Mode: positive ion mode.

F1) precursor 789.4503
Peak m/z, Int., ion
86.0965, 64, C5H12N+
120.0807, 100, C8H10N+
143.1178, 30, C7H15N2O+
167.0815, 70, C8H11N2O2+
185.0919, 78, C8H13N2O3+
280.1655, 73, C14H22N3O3+
298.1761, 60, 
397.2444, 37, 
472.2763, 90, C21H38N5O7+
597.3389, 32, 
Assignment: Ion C38H61N8O10+, likely [M+H]+ of C38H60N8O10; structure open. Class: Polypeptides. RT 179 s.

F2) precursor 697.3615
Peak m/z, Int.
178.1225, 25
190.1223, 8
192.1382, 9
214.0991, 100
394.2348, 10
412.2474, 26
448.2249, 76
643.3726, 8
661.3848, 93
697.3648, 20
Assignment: Precursor loses HCl to 661.3848. RT 182 s.

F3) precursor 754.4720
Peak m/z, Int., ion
86.0963, 23, C5H12N+
155.0815, 30, C7H11N2O2+
187.0709, 11, C7H11N2O4+
199.1806, 12, C11H23N2O+
227.1756, 16, C12H23N2O2+
243.1344, 11, 
284.1241, 33, 
397.2103, 7, 
415.2188, 100, C18H31N4O7+
528.3013, 13, 
Assignment: Ion C36H64N7O10+, likely [M+H]+ of C36H63N7O10; structure open. RT 188 s.

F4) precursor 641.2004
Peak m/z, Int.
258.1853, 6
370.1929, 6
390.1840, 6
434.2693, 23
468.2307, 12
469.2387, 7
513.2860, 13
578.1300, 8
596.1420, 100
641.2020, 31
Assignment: Precursor loses C2H7N to 596.1420. RT 189 s.

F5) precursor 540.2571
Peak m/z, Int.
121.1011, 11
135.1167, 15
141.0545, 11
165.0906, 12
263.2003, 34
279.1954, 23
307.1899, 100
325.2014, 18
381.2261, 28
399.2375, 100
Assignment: Candidate ion formulas, none certain: C23H43NO11P+ 0.24. Precursor loses C2H8NO4P to 399.2375. By mass alone: 135.1167 C10H15+, 121.1011 C9H13+. RT 195 s.

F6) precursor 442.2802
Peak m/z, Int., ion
85.0285, 14, C4H5O2+
111.0440, 5, C6H7O2+
137.0596, 43, C8H9O2+
144.1017, 7, C7H14NO2+
175.1477, 5, C13H19+
203.1432, 10, C14H19O+
213.1273, 6, C15H17O+
249.1484, 35, C15H21O3+
267.1589, 49, C15H23O4+
442.2796, 100, C23H40NO7+ (precursor)
Assignment: Ion formula probably C23H40NO7+. RT 212 s.

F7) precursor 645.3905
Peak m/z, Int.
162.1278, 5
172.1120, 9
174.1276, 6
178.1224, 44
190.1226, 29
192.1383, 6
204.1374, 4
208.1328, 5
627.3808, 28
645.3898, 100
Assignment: Candidate ion formulas, none certain: C39H53N2O6+ 0.31. Precursor loses H2O to 627.3808. By mass alone: 174.1276 C12H16N+, 172.1120 C12H14N+, 162.1278 C11H16N+. RT 212 s.

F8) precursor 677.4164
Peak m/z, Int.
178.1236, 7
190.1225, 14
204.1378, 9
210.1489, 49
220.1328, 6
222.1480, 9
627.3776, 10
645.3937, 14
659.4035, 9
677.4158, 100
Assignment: Candidate ion formulas, none certain: C40H57N2O7+ 0.28. Precursor loses H2O to 659.4035. RT 217 s.

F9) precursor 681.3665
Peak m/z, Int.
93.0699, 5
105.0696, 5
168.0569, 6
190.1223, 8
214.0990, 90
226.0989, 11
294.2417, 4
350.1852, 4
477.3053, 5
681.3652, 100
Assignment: By mass alone: 105.0696 C8H9+, 93.0699 C7H9+. RT 224 s.

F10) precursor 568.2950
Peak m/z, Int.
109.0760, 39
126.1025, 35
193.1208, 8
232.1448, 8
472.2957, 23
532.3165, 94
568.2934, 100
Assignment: Precursor loses HCl to 532.3165. By mass alone: 109.0760 C6H9N2+. RT 229 s.

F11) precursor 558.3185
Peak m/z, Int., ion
86.0965, 12, C5H12N+
104.1070, 11, C5H14NO+
117.0909, 4, C6H13O2+
124.9997, 6, C2H6O4P+
184.0732, 100, 
540.3071, 6, C28H47NO7P+
Assignment: Tentatively the lipid LPC 20:5;O (C28H48NO8P, [M+H]+). RT 235 s.

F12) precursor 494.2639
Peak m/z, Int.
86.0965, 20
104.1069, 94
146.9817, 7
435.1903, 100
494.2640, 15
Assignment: Precursor loses C3H9N to 435.1903. By mass alone: 104.1069 C5H14NO+, 86.0965 C5H12N+. RT 239 s.

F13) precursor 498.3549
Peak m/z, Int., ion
86.0965, 9, C5H12N+
104.1069, 100, C5H14NO+
124.9996, 5, C2H6O4P+
184.0731, 17, 
357.2420, 3, 
498.3572, 25, C24H53NO7P+ (precursor)
Assignment: Ion C24H53NO7P+, likely [M+H]+ of C24H52NO7P; structure open. RT 241 s.
Structure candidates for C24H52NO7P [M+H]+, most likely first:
1-O-(1-hydroxyhexadecyl)-glycero-3-phosphocholine, CCCCCCCCCCCCCCCC(O)OCC(O)COP(=O)([O-])OCC[N+](C)(C)C, p=30%
CCCCCCCCCCCCCCC(O)COCC(O)COP(=O)([O-])OCC[N+](C)(C)C (in silico), p=3%
something else, p=67%

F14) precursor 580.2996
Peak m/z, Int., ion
86.0965, 32, C5H12N+
87.9061, 4, 
104.1068, 23, C5H14NO+
146.9816, 36, C2H5NaO4P+
184.0740, 4, 
343.8439, 4, 
345.3681, 4, 
397.2347, 86, 
521.2269, 100, C25H39NaO8P+
580.2994, 25, C28H48NNaO8P+ (precursor)
Assignment: Tentatively the lipid LPC 20:5;O (C28H48NO8P, [M+Na]+). RT 241 s.

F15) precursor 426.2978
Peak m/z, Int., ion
86.0965, 10, C5H12N+
104.1070, 100, C5H14NO+
124.9998, 6, C2H6O4P+
184.0733, 15, 
426.2975, 21, C20H45NO6P+ (precursor)
Assignment: Tentatively the lipid LPC O-12:0 (C20H44NO6P, [M+H]+). RT 246 s.

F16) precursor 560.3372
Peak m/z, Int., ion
86.0965, 10, C5H12N+
104.1070, 13, C5H14NO+
124.9999, 5, C2H6O4P+
184.0733, 100, 
542.3215, 6, C28H49NO7P+
Assignment: Ion C28H51NO8P+, likely [M+H]+ of C28H50NO8P; structure open. RT 248 s.

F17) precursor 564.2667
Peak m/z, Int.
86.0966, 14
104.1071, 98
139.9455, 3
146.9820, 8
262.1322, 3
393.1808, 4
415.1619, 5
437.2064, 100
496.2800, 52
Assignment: By mass alone: 104.1071 C5H14NO+, 86.0966 C5H12N+. RT 250 s.

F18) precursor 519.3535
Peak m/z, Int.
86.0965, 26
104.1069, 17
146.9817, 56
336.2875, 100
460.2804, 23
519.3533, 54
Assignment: Precursor loses C3H9N to 460.2804. By mass alone: 104.1069 C5H14NO+, 86.0965 C5H12N+. RT 255 s.

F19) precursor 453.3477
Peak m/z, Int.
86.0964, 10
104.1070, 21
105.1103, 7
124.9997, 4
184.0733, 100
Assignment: By mass alone: 104.1070 C5H14NO+, 86.0964 C5H12N+. RT 255 s.

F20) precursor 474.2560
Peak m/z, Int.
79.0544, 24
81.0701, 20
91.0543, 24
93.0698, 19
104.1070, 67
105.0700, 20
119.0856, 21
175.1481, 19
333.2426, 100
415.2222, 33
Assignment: By mass alone: 119.0856 C9H11+, 105.0700 C8H9+, 104.1070 C5H14NO+, 93.0698 C7H9+, 91.0543 C7H7+, 81.0701 C6H9+, 79.0544 C6H7+. RT 257 s.

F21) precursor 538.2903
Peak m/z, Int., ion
86.0965, 37, C5H12N+
91.0543, 7, C7H7+
93.0700, 8, C7H9+
104.1070, 9, C5H14NO+
119.0855, 8, C9H11+
146.9818, 100, C2H5NaO4P+
333.2426, 14, C21H33O3+
355.2244, 24, 
479.2171, 84, C23H37NaO7P+
538.2913, 33, C26H46NNaO7P+ (precursor)
Assignment: Ion C26H46NNaO7P+, likely [M+Na]+ of C26H46NO7P; structure open. Class: Glycerophospholipids. RT 258 s.

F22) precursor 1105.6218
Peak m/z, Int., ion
79.0544, 4, C6H7+
86.0965, 36, C5H12N+
91.0542, 4, C7H7+
93.0700, 5, C7H9+
104.1070, 19, C5H14NO+
146.9817, 93, C2H5NaO4P+
359.2582, 8, 
381.2400, 33, 
505.2323, 90, 
564.3060, 100, 
Assignment: Ion formula C56H96N2NaO14P2+; adduct and structure open. Class: Glycerophospholipids. This ion alone may not settle the call. RT 269 s.

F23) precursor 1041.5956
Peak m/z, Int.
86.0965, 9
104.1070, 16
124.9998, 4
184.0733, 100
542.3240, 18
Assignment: By mass alone: 104.1070 C5H14NO+, 86.0965 C5H12N+. RT 270 s.

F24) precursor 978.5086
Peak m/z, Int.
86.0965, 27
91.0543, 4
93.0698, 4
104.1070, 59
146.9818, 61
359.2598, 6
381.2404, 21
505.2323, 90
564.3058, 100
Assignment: By mass alone: 104.1070 C5H14NO+, 86.0965 C5H12N+. RT 270 s.

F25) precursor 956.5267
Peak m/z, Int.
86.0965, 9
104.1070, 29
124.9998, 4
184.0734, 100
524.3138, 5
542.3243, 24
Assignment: By mass alone: 104.1070 C5H14NO+, 86.0965 C5H12N+. RT 270 s.

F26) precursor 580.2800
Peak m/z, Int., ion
86.0966, 23, C5H12N+
104.1070, 100, C5H14NO+
162.9559, 8, C2H5KO4P+
184.0739, 4, 
521.2068, 31, C25H39KO7P+
580.2794, 13, C28H48KNO7P+ (precursor)
Assignment: Tentatively the lipid LPC 20:5 (C28H48NO7P, [M+K]+). RT 271 s.

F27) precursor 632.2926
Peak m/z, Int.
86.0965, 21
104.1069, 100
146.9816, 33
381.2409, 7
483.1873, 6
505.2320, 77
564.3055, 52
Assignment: By mass alone: 104.1069 C5H14NO+, 86.0965 C5H12N+. RT 272 s.

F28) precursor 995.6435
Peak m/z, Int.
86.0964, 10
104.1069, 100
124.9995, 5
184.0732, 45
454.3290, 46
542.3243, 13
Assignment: By mass alone: 104.1069 C5H14NO+, 86.0964 C5H12N+. RT 272 s.

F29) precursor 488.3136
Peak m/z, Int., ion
86.0965, 16, C5H12N+
104.1070, 90, C5H14NO+
116.1067, 4, C6H14NO+
146.9819, 5, C2H5NaO4P+
429.2375, 100, C20H39NaO6P+
488.3109, 27, C23H48NNaO6P+ (precursor)
Assignment: Ion C23H48NNaO6P+, likely [M+Na]+ of C23H48NO6P; structure open. Class: Glycerophospholipids. RT 272 s.

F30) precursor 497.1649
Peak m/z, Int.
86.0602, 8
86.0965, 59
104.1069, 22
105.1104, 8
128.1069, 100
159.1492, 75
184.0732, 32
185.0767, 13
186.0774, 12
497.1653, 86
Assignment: By mass alone: 104.1069 C5H14NO+, 86.0965 C5H12N+, 86.0602 C4H8NO+. RT 273 s.

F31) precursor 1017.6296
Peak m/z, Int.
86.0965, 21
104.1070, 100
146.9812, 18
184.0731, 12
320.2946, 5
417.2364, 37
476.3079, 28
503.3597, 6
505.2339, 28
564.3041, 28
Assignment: By mass alone: 104.1070 C5H14NO+, 86.0965 C5H12N+. RT 273 s.

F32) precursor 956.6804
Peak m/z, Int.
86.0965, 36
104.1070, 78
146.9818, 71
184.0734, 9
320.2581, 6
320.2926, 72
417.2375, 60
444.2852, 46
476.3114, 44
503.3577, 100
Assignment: By mass alone: 104.1070 C5H14NO+, 86.0965 C5H12N+. RT 274 s.

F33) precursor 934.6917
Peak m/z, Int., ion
86.0964, 6, C5H12N+
104.1071, 18, C5H14NO+
124.9999, 3, 
184.0734, 100, 
454.3274, 7, C22H49NO6P+
481.3765, 19, 
Assignment: Ion C54H97NO9P+, likely [M+H]+ of C54H96NO9P; structure open. RT 274 s.

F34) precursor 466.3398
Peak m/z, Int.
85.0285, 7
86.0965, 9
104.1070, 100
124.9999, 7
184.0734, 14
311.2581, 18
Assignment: By mass alone: 104.1070 C5H14NO+, 86.0965 C5H12N+, 85.0285 C4H5O2+. RT 275 s.

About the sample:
Sample origin: Tunicata
MS platform: 6545 Q-TOF LC/MS
Preparation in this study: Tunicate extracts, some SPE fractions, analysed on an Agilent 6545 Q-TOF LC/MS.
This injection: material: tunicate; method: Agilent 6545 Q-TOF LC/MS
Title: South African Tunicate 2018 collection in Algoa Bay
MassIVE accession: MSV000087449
